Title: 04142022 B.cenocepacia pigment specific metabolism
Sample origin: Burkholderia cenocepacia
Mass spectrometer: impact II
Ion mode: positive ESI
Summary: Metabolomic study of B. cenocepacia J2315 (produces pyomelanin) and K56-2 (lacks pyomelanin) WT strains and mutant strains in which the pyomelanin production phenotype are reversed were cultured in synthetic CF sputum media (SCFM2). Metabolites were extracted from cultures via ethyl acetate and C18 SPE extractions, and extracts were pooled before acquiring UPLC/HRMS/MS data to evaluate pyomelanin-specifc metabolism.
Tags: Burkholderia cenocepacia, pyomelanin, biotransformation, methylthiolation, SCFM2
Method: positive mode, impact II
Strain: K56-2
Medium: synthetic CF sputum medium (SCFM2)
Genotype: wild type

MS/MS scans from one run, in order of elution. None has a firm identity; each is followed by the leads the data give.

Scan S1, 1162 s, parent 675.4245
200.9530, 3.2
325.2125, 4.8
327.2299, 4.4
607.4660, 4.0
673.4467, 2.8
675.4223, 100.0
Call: Best ion formula, uncertain: C40H60NaO7+.

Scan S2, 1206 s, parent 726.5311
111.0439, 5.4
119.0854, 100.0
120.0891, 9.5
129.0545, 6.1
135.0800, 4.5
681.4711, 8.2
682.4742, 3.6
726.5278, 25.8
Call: By mass alone: 129.0545 C6H9O3+, 119.0854 C9H11+, 111.0439 C6H7O2+.

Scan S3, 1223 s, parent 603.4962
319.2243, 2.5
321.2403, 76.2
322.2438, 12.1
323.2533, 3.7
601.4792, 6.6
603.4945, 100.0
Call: C36H68NaO5+; most likely C36H68O5 as [M+Na]+. No structure assigned.
Fragment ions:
  603.4945 = precursor
  321.2403 = C18H34NaO3+
Structure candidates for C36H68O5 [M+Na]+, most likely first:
  12-[(Z,12R)-12-hydroxyoctadec-9-enoyl]oxyoctadecanoic acid, CCCCCCC(O)CC=CCCCCCCCC(=O)OC(CCCCCC)CCCCCCCCCCC(=O)O: 0.25
  [(Z,12R)-12-hydroxyoctadec-9-enoyl] 12-hydroxyoctadecanoate, CCCCCCC(O)CC=CCCCCCCCC(=O)OC(=O)CCCCCCCCCCC(O)CCCCCC: 0.07
  something else: 0.68
